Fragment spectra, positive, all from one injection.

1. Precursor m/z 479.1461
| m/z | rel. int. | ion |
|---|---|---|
| 477.3320 | 19 |  |
| 477.2833 | 16 |  |
| 459.3448 | 10 |  |
| 455.2463 | 9 |  |
| 448.1826 | 9 |  |
| 437.1900 | 10 |  |
| 405.3396 | 7 |  |
| 372.2622 | 8 |  |
| 369.1066 | 7 |  |
| 337.2712 | 7 |  |
| 320.2129 | 7 |  |
| 285.1347 | 7 |  |
| 273.0806 | 7 |  |
| 270.0806 | 9 |  |
| 269.0788 | 10 | C14H14NaO4+ |
| 252.0710 | 21 |  |
| 251.0703 | 100 | C16H11O3+ |
| 208.0525 | 7 |  |
| 189.1243 | 9 |  |
| 187.9693 | 7 |  |
| 177.1273 | 7 | C12H17O+ |
| 137.0551 | 7 |  |
Best ion formula, uncertain: C28H24NaO6+. This scan alone may not settle the call. Retention time: 8.5 min.

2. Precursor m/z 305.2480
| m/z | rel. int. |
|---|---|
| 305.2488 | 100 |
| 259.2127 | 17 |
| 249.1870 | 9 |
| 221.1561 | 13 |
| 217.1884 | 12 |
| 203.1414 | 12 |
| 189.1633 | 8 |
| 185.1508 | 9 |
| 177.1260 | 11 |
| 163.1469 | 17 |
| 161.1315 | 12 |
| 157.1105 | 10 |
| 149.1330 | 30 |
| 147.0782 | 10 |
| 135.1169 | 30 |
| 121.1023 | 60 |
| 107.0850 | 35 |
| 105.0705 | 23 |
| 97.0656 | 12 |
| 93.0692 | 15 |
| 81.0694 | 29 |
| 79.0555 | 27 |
Composition C20H33O2+; not identified further. Retention time: 8.6 min.

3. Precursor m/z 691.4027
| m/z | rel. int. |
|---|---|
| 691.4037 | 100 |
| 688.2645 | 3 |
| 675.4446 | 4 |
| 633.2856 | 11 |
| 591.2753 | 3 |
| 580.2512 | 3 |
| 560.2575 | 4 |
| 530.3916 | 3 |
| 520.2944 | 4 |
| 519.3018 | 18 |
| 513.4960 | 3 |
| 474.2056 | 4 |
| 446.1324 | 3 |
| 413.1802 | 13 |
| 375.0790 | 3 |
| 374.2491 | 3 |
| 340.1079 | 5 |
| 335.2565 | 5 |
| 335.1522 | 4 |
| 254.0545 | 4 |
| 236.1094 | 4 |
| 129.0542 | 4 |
Best ion formula, uncertain: C36H60NaO11+. This scan alone may not settle the call. Retention time: 8.5 min.

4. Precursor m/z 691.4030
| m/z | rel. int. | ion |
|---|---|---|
| 691.4052 | 100 | C36H60NaO11+ (precursor) |
| 689.4250 | 5 |  |
| 689.3701 | 6 |  |
| 633.2919 | 5 |  |
| 531.4005 | 5 | C31H56NaO5+ |
| 519.2905 | 8 | C27H44NaO8+ |
| 467.3560 | 4 | C24H51O8+ |
| 457.2753 | 5 | C22H42NaO8+ |
| 445.1380 | 4 |  |
| 435.2126 | 4 |  |
| 420.1858 | 4 |  |
| 413.1766 | 25 | C18H30NaO9+ |
| 396.2313 | 4 |  |
| 369.1929 | 5 |  |
| 335.2543 | 7 | C19H36NaO3+ |
| 323.1470 | 5 | C15H24NaO6+ |
| 296.1068 | 4 |  |
| 270.1395 | 5 | C21H18+• |
| 231.1354 | 4 | C13H20NaO2+ |
| 163.1477 | 4 | C12H19+ |
| 147.0658 | 4 | C6H11O4+ |
| 80.0588 | 4 |  |
Best ion formula, uncertain: C36H60NaO11+. This scan alone may not settle the call. Retention time: 8.6 min.

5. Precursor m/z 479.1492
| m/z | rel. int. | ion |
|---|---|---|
| 477.3251 | 11 |  |
| 459.6709 | 5 |  |
| 373.2685 | 5 |  |
| 372.1056 | 4 |  |
| 368.2139 | 5 |  |
| 353.1479 | 4 |  |
| 351.3013 | 7 |  |
| 335.1833 | 4 |  |
| 317.1254 | 5 |  |
| 293.1352 | 6 |  |
| 282.0721 | 4 |  |
| 271.0741 | 6 |  |
| 269.0788 | 6 | C14H14NaO4+ |
| 252.0737 | 22 |  |
| 251.0687 | 100 | C14H12NaO3+ |
| 229.1454 | 5 |  |
| 229.0765 | 8 |  |
| 225.0880 | 4 | C13H14NaO2+ |
| 165.0945 | 4 |  |
| 165.0545 | 6 | C9H9O3+ |
| 98.8811 | 5 |  |
| 97.0280 | 7 | C5H5O2+ |
Best ion formula, uncertain: C28H24NaO6+. This scan alone may not settle the call. Retention time: 8.5 min.

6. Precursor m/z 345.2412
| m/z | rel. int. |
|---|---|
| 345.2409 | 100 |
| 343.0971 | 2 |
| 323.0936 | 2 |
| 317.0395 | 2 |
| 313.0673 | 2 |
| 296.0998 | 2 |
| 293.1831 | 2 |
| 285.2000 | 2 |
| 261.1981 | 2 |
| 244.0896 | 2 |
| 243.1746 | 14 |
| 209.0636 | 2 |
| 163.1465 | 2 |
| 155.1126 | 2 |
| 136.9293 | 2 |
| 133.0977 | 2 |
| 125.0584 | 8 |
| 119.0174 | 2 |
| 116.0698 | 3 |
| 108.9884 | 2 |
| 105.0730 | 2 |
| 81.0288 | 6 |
Best ion formula, uncertain: C20H34NaO3+. This scan alone may not settle the call. Retention time: 8.6 min.

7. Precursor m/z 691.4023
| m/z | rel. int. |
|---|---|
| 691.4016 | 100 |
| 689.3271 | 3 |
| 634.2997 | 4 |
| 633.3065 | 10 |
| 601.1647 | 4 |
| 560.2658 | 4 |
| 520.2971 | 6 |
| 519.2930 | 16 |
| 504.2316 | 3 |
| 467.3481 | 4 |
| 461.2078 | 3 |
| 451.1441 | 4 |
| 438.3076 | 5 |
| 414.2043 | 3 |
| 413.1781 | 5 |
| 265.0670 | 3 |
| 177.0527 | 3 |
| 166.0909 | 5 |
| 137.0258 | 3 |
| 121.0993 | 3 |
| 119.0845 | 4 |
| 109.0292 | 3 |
Best ion formula, uncertain: C36H60NaO11+. This scan alone may not settle the call. Retention time: 8.5 min.

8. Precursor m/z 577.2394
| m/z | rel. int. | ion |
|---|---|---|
| 577.2429 | 100 | C31H38NaO9+ (precursor) |
| 575.4177 | 14 |  |
| 574.4041 | 8 |  |
| 460.1431 | 13 |  |
| 442.1230 | 27 |  |
| 441.1179 | 77 |  |
| 432.2512 | 8 | C25H36O6+• |
| 430.2893 | 9 |  |
| 427.0994 | 11 | C20H20NaO9+ |
| 420.1159 | 9 | C22H21NaO7+• |
| 411.0690 | 8 |  |
| 398.0988 | 10 |  |
| 349.1442 | 25 | C22H21O4+ |
| 322.2716 | 8 |  |
| 257.0981 | 8 | C10H18NaO6+ |
| 250.0907 | 9 |  |
| 243.1722 | 10 | C15H24NaO+ |
| 177.0736 | 7 |  |
| 155.9862 | 7 |  |
| 133.1054 | 11 |  |
| 123.0401 | 18 |  |
| 81.0298 | 9 |  |
Best ion formula, uncertain: C31H38NaO9+. This scan alone may not settle the call. Retention time: 8.5 min.

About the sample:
Source: Citrus sinensis
MS platform: maXis 4G
Preparation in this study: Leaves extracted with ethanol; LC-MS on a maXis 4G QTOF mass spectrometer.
Extract: ethanol
Method: maXis 4G LC-MS
Material: leaf
Project: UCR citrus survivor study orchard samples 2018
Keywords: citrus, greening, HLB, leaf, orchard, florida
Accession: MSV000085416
